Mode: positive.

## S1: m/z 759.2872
(759.2897,63) <C39H43N4O12+ (precursor)>
(741.2745,4)
(584.2590,25)
(583.2571,64) <C33H35N4O6+>
(523.2383,4)
(474.1620,4) <C20H28NO12+>
(473.1582,6) <C23H25N2O9+>
(465.2280,6)
(339.1346,9) <C19H19N2O4+>
(299.1418,7) <C17H19N2O3+>
(298.1263,14)
(297.1243,100) <C17H17N2O3+>
(271.1135,5)
(269.1299,12) <C16H17N2O2+>
(239.1171,5)
(238.1114,8)
(237.1027,9) <C15H13N2O+>
(226.1060,5)
(225.1001,5) <C9H13N4O3+>
(223.1218,5)
(210.1163,5)
(209.1104,13)
Annotation: Likely formula C39H42N4O12 ([M+H]+, ion C39H43N4O12+). This scan alone may not settle the call. tR 3.6 min.

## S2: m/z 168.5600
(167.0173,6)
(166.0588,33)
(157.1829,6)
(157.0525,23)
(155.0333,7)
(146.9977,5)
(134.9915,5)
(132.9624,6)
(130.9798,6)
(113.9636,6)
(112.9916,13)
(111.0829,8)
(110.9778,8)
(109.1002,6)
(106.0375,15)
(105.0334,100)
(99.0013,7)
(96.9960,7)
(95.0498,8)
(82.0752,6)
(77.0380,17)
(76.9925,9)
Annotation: No confident formula. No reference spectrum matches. tR 3.6 min.

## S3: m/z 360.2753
(360.2769,100) <C19H38NO5+ (precursor)>
(358.2549,5)
(358.2225,3)
(312.6660,3)
(301.2012,6) <C16H29O5+ (loss of C3H9N)>
(238.1216,3)
(230.1071,3)
(204.1302,3)
(187.1469,4)
(171.0688,3)
(165.0899,3)
(163.0742,9)
(163.0055,3)
(145.0453,3)
(144.1046,4)
(133.0996,3)
(127.0795,3)
(105.0343,13) <C7H5O+>
(103.0403,7) <C4H7O3+>
(97.0669,4)
(95.0843,6)
(85.0287,41) <C4H5O2+>
Annotation: Ion formula probably C19H38NO5+. Likely class: Fatty Acyls. tR 3.6 min.

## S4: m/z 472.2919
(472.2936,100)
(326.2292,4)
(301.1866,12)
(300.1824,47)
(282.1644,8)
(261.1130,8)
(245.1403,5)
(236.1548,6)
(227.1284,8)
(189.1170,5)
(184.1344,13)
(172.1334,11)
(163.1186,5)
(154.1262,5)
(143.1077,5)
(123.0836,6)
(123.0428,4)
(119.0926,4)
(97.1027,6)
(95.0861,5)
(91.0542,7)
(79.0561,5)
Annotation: By mass alone: 143.1077 C8H15O2+, 95.0861 C7H11+, 91.0542 C7H7+. No confident formula. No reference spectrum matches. tR 3.8 min.

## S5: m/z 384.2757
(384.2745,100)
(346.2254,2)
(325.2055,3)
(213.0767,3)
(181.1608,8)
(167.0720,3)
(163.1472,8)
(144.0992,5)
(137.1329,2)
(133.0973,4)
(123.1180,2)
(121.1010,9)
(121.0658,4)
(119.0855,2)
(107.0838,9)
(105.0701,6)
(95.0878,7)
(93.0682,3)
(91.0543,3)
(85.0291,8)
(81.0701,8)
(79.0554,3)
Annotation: Ion formula probably C21H38NO5+. tR 3.8 min.

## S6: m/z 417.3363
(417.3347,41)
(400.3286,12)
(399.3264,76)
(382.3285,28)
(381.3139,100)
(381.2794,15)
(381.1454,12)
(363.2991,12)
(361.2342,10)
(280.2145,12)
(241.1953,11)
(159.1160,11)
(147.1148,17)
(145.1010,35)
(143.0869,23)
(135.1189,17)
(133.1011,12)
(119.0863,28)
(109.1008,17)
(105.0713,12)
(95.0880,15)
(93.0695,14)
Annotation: Composition C27H45O3+; not identified further. tR 4.1 min.

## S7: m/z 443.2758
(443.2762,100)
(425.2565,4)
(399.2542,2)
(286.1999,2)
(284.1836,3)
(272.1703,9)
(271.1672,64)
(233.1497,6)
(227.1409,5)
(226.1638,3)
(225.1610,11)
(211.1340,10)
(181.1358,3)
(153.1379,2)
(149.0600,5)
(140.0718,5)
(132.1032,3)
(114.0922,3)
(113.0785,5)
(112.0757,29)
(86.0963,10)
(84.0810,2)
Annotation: By mass alone: 140.0718 C7H10NO2+, 132.1032 C6H14NO2+, 86.0963 C5H12N+. No confident formula. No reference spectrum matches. tR 4.1 min.

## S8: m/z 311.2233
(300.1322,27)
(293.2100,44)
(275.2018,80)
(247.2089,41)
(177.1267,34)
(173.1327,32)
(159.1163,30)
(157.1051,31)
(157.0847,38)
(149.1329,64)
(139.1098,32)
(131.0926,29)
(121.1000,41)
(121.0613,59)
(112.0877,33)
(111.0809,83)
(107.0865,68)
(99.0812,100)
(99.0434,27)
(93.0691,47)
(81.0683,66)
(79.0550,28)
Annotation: Likely formula C18H30O4 ([M+H]+, ion C18H31O4+). Some main peaks are unassigned, so the spectrum may be mixed. tR 4.3 min.

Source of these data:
Sample origin: Homo sapiens
Instrument: maXis
Cesarean delivery: No
Extract: 90% ethanol
Clinical group: rotavirus vaccine responder
Treatment: antibiotic use: Never
Material: stool
Project: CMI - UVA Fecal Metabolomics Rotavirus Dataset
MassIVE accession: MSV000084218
